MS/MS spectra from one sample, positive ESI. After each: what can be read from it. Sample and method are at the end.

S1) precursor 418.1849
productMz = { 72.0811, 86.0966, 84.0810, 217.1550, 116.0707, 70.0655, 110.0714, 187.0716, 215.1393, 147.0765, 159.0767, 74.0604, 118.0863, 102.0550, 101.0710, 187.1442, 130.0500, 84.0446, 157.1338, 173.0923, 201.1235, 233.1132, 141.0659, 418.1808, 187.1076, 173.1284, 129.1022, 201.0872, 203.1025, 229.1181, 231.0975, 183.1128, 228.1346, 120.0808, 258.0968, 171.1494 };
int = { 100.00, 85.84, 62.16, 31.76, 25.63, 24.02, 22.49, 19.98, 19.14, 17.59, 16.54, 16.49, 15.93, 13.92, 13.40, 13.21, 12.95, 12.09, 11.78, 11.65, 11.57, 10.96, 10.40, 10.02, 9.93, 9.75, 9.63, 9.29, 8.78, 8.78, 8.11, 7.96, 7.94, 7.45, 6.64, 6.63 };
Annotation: Small ions: 173.0923 C7H13N2O3+, 159.0767 C6H11N2O3+, 157.1338 C8H17N2O+, 147.0765 C5H11N2O3+, 141.0659 C6H9N2O2+, 130.0500 C5H8NO3+, 118.0863 C5H12NO2+, 116.0707 C5H10NO2+, 110.0714 C5H8N3+, 102.0550 C4H8NO2+, 101.0710 C4H9N2O+, 86.0966 C5H12N+, 84.0810 C5H10N+, 84.0446 C4H6NO+, 74.0604 C3H8NO+, 72.0811 C4H10N+, 70.0655 C4H8N+. Commonly read as 110.0714 (histidine immonium), 86.0966 (leucine or isoleucine immonium), 84.0810 (lysine or pipecolate immonium), though other structures fit. No confident formula. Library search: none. Observed at 32 s.

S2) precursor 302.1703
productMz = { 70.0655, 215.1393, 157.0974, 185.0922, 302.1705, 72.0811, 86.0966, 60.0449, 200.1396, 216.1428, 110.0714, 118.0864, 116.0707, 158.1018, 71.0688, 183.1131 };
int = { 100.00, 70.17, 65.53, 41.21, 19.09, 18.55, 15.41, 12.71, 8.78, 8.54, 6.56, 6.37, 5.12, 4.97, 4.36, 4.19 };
assignment = ["C4H8N+", "C10H19N2O3+ (loss of C3H5NO2)", "C7H13N2O2+ (loss of C6H11NO3)", "C8H13N2O3+ (loss of C5H11NO2)", "precursor", "C4H10N+", "C5H12N+", "C2H6NO+", "C9H18N3O2+ (loss of C4H6O3)", "", "C5H8N3+ (loss of C8H16O5)", "C5H12NO2+ (loss of C8H12N2O3)", "C5H10NO2+ (loss of C8H14N2O3)", "", "", "C9H15N2O2+ (loss of C4H9NO3)"]
Annotation: Likely Ser-Pro-Val, CC(C)C(NC(=O)C1CCCN1C(=O)C(N)CO)C(=O)O or a close isomer (C13H23N3O5, [M+H]+). Likely class: Carboxylic acids and derivatives. Confidence 0.71. Observed at 33 s.
Possible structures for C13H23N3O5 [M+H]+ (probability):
- Ser-Pro-Val, CC(C)C(NC(=O)C1CCCN1C(=O)C(N)CO)C(=O)O, p=71%
- something else, p=29%

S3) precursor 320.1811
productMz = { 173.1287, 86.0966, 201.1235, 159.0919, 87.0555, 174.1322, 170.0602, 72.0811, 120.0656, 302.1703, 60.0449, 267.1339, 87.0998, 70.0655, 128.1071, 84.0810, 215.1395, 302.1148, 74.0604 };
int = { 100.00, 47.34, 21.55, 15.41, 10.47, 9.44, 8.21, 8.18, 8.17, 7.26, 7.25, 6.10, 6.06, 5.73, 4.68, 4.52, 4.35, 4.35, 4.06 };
assignment = ["C8H17N2O2+ (loss of C5H9NO4)", "C5H12N+", "C9H17N2O3+ (loss of C4H9NO3)", "C10H11N2+ (loss of C3H15NO6)", "C3H7N2O+", "", "C11H8NO+ (loss of C2H18N2O5)", "C4H10N+", "", "C13H24N3O5+ (loss of H2O)", "C2H6NO+", "C13H19N2O4+ (loss of 2 H2O + NH3)", "", "C4H8N+", "C7H14NO+ (loss of C6H12N2O5)", "C5H10N+", "C10H19N2O3+ (loss of C3H7NO3)", "", "C3H8NO+"]
Annotation: Ion C13H26N3O6+, likely [M+H]+ of C13H25N3O6; structure open. Likely class: Polypeptides. Confidence 0.94. Observed at 35 s.
Possible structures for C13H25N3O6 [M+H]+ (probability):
- Ser-Ile-Thr, CCC(C)C(NC(=O)C(N)CO)C(=O)NC(C(=O)O)C(C)O, p=30%
- Ser-Leu-Thr, CC(C)CC(NC(=O)C(N)CO)C(=O)NC(C(=O)O)C(C)O, p=7%
- something else, p=63%

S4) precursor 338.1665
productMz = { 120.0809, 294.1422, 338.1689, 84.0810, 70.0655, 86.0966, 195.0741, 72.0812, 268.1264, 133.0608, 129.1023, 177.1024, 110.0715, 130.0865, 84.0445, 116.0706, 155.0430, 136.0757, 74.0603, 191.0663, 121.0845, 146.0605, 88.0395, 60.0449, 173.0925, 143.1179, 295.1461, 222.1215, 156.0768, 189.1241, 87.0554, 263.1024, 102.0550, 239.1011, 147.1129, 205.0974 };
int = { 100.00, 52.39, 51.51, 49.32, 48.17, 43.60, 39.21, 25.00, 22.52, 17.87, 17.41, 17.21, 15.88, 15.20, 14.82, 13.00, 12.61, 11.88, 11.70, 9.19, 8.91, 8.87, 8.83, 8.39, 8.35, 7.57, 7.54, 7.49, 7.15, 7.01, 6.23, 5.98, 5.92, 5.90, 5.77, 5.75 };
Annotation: Small ions: 173.0925 C7H13N2O3+, 156.0768 C6H10N3O2+, 147.1129 C6H15N2O2+, 130.0865 C6H12NO2+, 116.0706 C5H10NO2+, 110.0715 C5H8N3+, 102.0550 C4H8NO2+, 88.0395 C3H6NO2+, 87.0554 C3H7N2O+, 86.0966 C5H12N+, 84.0810 C5H10N+, 84.0445 C4H6NO+, 74.0603 C3H8NO+, 72.0812 C4H10N+, 70.0655 C4H8N+, 60.0449 C2H6NO+. Commonly read as 110.0715 (histidine immonium), 86.0966 (leucine or isoleucine immonium), 84.0810 (lysine or pipecolate immonium), though other structures fit. No confident formula. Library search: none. Observed at 37 s.

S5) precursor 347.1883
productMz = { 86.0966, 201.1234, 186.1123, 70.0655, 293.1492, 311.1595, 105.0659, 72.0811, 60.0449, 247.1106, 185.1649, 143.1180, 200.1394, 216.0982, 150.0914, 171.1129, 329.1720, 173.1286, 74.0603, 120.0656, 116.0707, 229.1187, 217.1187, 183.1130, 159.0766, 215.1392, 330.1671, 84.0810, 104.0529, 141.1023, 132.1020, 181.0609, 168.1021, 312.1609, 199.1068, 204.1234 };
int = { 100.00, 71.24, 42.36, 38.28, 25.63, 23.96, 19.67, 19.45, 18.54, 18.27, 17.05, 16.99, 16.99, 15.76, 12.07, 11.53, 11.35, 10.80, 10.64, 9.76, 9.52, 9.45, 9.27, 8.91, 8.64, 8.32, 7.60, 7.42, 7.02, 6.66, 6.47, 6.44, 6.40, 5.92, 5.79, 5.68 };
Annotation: Small ions: 116.0707 C5H10NO2+, 105.0659 C3H9N2O2+, 86.0966 C5H12N+, 84.0810 C5H10N+, 74.0603 C3H8NO+, 72.0811 C4H10N+, 70.0655 C4H8N+, 60.0449 C2H6NO+. Commonly read as 86.0966 (leucine or isoleucine immonium), 70.0655 (proline immonium), though other structures fit. No confident formula. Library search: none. Observed at 38 s.

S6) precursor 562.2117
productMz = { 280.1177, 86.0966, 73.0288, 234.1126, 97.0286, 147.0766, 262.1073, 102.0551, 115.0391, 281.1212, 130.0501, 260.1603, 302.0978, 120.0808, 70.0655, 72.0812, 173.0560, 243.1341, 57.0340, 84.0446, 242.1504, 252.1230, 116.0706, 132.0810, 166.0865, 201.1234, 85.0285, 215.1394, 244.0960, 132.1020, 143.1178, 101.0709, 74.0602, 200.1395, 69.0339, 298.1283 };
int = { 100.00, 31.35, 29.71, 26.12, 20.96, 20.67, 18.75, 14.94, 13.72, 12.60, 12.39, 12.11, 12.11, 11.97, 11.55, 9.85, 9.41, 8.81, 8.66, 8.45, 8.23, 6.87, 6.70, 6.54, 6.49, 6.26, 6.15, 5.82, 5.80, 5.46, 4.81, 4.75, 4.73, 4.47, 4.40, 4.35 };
assignment = ["C14H18NO5+", "C5H12N+", "C3H5O2+", "C13H16NO3+", "C5H5O2+", "", "C14H16NO4+", "C4H8NO2+", "C5H7O3+", "", "C5H8NO3+", "", "C23H12N+", "", "C4H8N+", "C4H10N+", "", "", "C3H5O+", "C4H6NO+", "", "C13H18NO4+", "C5H10NO2+", "C9H10N+", "C9H12NO2+", "", "C4H5O2+", "", "C14H14NO3+", "C6H14NO2+", "", "", "C3H8NO+", "", "C4H5O+", "C14H20NO6+"]
Annotation: Tentative composition C24H36NO14+. This scan alone may not settle the call. Confidence 0.69. Observed at 39 s.

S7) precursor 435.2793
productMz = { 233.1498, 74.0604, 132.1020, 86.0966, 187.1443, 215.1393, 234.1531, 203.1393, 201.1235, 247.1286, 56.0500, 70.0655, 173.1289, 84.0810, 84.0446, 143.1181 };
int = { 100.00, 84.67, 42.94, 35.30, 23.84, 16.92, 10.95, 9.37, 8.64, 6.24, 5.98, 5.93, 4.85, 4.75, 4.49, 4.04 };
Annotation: Small ions: 86.0966 C5H12N+, 74.0604 C3H8NO+, 70.0655 C4H8N+, 56.0500 C3H6N+. Commonly read as 86.0966 (leucine or isoleucine immonium), though other structures fit. No confident formula. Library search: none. Observed at 39 s.

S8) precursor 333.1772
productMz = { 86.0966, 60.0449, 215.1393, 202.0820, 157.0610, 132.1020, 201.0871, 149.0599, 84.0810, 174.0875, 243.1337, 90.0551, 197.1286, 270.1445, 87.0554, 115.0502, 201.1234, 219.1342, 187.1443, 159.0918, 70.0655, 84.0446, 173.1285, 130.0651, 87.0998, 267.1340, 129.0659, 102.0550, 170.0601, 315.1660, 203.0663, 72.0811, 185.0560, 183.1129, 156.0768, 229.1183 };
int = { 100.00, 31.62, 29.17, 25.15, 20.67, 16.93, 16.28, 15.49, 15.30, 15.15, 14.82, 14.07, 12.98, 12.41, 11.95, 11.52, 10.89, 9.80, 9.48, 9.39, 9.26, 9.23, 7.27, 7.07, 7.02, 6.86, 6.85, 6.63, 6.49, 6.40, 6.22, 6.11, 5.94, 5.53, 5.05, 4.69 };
assignment = ["C5H12N+", "C2H6NO+", "C10H19N2O3+ (loss of C3H6N2O3)", "C7H12N3O4+ (loss of C6H13NO2)", "C6H9N2O3+ (loss of C7H16N2O3)", "C6H14NO2+", "C8H13N2O4+ (loss of C5H12N2O2)", "C9H9O2+ (loss of C4H16N4O4)", "C5H10N+", "C6H12N3O3+ (loss of C7H13NO3)", "C11H19N2O4+ (loss of C2H6N2O2)", "C3H8NO2+", "C10H17N2O2+ (loss of C3H8N2O4)", "C12H20N3O4+ (loss of CH5NO2)", "C3H7N2O+", "C4H7N2O2+", "C9H17N2O3+ (loss of C4H8N2O3)", "C9H19N2O4+ (loss of C4H6N2O2)", "C9H19N2O2+ (loss of C4H6N2O4)", "C10H11N2+ (loss of C3H14N2O6)", "C4H8N+", "C4H6NO+", "C8H17N2O2+ (loss of C5H8N2O4)", "C9H8N+", "", "", "C5H9N2O2+", "C4H8NO2+", "C11H8NO+ (loss of C2H17N3O5)", "C13H23N4O5+ (loss of H2O)", "C7H11N2O5+ (loss of C6H14N2O)", "C4H10N+", "C7H9N2O4+ (loss of C6H16N2O2)", "C9H15N2O2+ (loss of C4H10N2O4)", "C6H10N3O2+ (loss of C7H15NO4)", "C10H17N2O4+ (loss of C3H8N2O2)"]
Annotation: Tentatively Leu-Asn-Ser, CC(C)CC(N)C(=O)NC(CC(N)=O)C(=O)NC(CO)C(=O)O or a related isomer (C13H24N4O6, [M+H]+). Confidence 0.51. Observed at 39 s.

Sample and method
Organism or sample type: Mus musculus
Acquired on: QExactive
Study design: Male DBA/2J mice were treated chronically with paroxetine, an SSRI antidepressant, or vehicle for two weeks. Fecal pellets were collected after 1 and 2 weeks to test how the drug changes the fecal metabolome, especially bile acids.
Preparation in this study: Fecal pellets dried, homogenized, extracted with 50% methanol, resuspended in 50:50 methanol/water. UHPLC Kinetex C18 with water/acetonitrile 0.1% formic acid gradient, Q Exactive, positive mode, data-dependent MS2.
Strain: DBA/2J
Material: feces
Time: 1 week
Dataset: Mouse Paroxetine administration
Keywords: fecal metabolome, paroxetine, mouse
